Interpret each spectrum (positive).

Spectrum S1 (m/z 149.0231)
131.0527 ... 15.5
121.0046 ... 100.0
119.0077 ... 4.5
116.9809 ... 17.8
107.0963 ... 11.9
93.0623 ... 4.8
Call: Ion formula probably C8H5O3+. This scan alone may not settle the call. Much of the strong signal is not assigned to this ion. It comes off at 7.6 min.

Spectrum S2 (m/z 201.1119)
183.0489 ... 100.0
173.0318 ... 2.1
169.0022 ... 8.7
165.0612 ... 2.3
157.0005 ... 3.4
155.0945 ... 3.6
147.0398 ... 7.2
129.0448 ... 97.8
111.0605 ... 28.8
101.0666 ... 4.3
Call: Ion formula probably C10H17O4+. This scan alone may not settle the call. Much of the strong signal is not assigned to this ion. It comes off at 7.6 min.

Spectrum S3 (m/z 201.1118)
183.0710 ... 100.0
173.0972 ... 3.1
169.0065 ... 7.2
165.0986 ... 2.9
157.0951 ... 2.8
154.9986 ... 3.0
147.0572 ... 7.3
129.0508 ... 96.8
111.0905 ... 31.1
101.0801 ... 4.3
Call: Ion formula probably C10H17O4+. This scan alone may not settle the call. Much of the strong signal is not assigned to this ion. It comes off at 7.6 min.

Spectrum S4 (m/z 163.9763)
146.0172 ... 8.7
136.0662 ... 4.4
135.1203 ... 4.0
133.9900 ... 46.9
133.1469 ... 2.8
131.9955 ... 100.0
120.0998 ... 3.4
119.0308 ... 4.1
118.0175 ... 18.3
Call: Likely inorganic or metal-containing ion. This scan alone may not settle the call. It comes off at 7.5 min.

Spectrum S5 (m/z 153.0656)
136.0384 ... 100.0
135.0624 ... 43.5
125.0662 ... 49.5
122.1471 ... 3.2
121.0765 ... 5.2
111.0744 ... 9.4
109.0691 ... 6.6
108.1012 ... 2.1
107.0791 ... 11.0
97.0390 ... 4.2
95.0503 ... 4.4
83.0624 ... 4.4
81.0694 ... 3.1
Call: Tentatively N1-Methyl-4-pyridone-3-carboxamide, Cn1ccc(=O)c(C(N)=O)c1 or a related isomer (C7H8N2O2, [M+H]+). Much of the strong signal is not assigned to this ion. It comes off at 7.6 min.

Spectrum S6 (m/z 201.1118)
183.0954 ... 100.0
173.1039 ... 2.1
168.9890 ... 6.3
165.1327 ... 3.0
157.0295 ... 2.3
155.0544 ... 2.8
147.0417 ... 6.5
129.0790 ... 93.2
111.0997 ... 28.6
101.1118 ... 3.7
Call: Ion formula probably C10H17O4+. This scan alone may not settle the call. Much of the strong signal is not assigned to this ion. It comes off at 7.5 min.

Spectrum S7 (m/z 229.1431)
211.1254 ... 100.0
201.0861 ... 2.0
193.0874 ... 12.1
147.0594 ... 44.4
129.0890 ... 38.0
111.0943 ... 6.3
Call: Ion formula probably C12H21O4+. This scan alone may not settle the call. Much of the strong signal is not assigned to this ion. It comes off at 7.6 min.

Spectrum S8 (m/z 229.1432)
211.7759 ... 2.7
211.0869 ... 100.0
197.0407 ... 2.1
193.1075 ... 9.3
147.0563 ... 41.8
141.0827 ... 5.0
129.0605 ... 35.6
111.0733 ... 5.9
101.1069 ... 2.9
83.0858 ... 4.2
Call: The ion is C12H21O4+. This scan alone may not settle the call. Much of the strong signal is not assigned to this ion. It comes off at 7.6 min.

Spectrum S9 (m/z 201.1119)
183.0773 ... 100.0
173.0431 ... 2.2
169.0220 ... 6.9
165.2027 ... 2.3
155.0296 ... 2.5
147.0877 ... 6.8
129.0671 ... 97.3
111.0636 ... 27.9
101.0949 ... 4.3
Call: Ion formula probably C10H17O4+. This scan alone may not settle the call. Much of the strong signal is not assigned to this ion. It comes off at 7.6 min.

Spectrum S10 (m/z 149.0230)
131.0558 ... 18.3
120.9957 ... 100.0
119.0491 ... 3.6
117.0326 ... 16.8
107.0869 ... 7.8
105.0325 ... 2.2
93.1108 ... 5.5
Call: Ion formula probably C8H5O3+. This scan alone may not settle the call. Much of the strong signal is not assigned to this ion. It comes off at 7.6 min.

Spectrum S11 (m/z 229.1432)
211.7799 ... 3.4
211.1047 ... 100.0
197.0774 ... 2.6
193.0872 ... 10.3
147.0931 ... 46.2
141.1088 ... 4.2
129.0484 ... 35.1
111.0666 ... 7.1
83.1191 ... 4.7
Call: Ion formula probably C12H21O4+. This scan alone may not settle the call. Much of the strong signal is not assigned to this ion. It comes off at 7.6 min.

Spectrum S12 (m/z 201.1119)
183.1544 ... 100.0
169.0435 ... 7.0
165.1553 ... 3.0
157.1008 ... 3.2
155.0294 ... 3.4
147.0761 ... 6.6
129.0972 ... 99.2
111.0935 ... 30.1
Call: Ion formula probably C10H17O4+. This scan alone may not settle the call. Much of the strong signal is not assigned to this ion. It comes off at 7.6 min.

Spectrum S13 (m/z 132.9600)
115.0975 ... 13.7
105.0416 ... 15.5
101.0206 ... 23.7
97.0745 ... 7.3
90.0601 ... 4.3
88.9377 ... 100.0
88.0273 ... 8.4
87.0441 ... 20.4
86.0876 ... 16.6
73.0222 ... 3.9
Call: Likely inorganic or metal-containing ion. This scan alone may not settle the call. It comes off at 7.6 min.

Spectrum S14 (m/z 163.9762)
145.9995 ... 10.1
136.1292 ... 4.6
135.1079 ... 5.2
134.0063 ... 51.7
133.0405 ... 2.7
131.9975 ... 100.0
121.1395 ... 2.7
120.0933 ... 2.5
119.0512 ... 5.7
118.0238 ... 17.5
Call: Likely inorganic or metal-containing ion. This scan alone may not settle the call. It comes off at 7.5 min.

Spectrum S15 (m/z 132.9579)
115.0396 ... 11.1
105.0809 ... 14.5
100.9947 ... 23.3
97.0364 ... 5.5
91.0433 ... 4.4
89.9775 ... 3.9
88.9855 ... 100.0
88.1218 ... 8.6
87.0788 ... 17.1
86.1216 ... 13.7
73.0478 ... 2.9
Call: Likely inorganic or metal-containing ion. This scan alone may not settle the call. It comes off at 7.6 min.

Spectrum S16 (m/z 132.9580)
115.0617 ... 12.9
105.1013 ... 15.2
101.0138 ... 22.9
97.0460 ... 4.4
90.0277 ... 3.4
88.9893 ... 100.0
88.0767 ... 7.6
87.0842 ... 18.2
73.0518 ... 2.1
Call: Likely inorganic or metal-containing ion. This scan alone may not settle the call. It comes off at 7.6 min.

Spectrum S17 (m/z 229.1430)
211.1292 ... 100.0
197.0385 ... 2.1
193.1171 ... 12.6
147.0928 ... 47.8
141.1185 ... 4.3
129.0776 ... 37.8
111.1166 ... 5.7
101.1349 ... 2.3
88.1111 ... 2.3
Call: Ion formula probably C12H21O4+. This scan alone may not settle the call. It comes off at 7.6 min.

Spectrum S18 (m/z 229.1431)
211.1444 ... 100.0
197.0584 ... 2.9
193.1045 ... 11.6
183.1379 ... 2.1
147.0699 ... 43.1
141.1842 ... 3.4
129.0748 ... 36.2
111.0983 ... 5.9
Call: Ion formula probably C12H21O4+. This scan alone may not settle the call. Much of the strong signal is not assigned to this ion. It comes off at 7.6 min.

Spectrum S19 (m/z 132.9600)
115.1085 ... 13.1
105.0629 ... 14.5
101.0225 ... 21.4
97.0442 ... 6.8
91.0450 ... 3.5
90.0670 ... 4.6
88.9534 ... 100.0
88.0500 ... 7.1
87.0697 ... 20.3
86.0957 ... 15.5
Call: Likely inorganic or metal-containing ion. This scan alone may not settle the call. It comes off at 7.5 min.

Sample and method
Organism: Homo sapiens
Mass spectrometer: LTQ Orbitrap Velos (Thermo Scientific)
Sample metadata: material: maternal plasma
Data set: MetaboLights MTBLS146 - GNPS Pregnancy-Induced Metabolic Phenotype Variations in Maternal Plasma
Keywords: Homo sapiens
